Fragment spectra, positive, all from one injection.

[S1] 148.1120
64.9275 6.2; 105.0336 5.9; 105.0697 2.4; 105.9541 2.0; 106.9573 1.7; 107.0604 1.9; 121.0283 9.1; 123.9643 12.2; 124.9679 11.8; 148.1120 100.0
The ion is C10H14N+. Possibly formed in the source. Observed at 10.5 min.

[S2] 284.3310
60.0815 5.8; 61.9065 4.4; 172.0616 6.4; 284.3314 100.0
Best ion formula, uncertain: C19H42N+. Observed at 10.5 min.

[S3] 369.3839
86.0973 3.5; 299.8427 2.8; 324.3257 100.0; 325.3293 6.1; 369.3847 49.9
[M+H]+ of C23H48N2O; a weak lead is Stearamidopropyl dimethylamine, CCCCCCCCCCCCCCCCCC(=O)NCCCN(C)C or something close to it. Observed at 10.6 min.
Ranked candidates for C23H48N2O [M+H]+: 46% Stearamidopropyl dimethylamine, CCCCCCCCCCCCCCCCCC(=O)NCCCN(C)C; 3% N-[3-(dimethylamino)propyl]-16-methylheptadecanamide, CC(C)CCCCCCCCCCCCCCC(=O)NCCCN(C)C; 51% other
Peak formulas, by exact mass: 369.3847: precursor; 324.3257: C21H42NO+ (C2H7N lost)

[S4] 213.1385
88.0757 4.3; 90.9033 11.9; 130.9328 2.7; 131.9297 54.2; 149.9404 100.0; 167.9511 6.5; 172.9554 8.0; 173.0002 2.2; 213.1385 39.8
Reads as inorganic or metal-containing ion. Observed at 10.6 min.

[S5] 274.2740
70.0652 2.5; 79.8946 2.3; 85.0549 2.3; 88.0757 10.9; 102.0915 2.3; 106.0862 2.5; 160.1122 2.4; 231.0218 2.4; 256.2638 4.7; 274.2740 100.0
[M+H]+ of C16H35NO2; a weak lead is Lauryldiethanolamine, CCCCCCCCCCCCN(CCO)CCO or something close to it. Observed at 10.5 min.
Ranked candidates: 30% Palmitic acid, CCCCCCCCCCCCCCCC(=O)O as [M+NH4]+; 30% Lauryldiethanolamine, CCCCCCCCCCCCN(CCO)CCO as [M+H]+; 40% other
Peak formulas, by exact mass: 274.2740: precursor; 256.2638: C16H34NO+ (H2O lost); 106.0862: C4H12NO2+; 102.0915: C5H12NO+; 88.0757: C4H10NO+; 70.0652: C4H8N+

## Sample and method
Instrument: Q Exactive
Study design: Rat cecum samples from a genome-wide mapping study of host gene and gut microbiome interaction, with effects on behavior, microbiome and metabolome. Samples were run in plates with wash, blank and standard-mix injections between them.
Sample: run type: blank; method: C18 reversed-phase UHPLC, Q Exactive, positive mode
Project: SEED - Rat Cecum
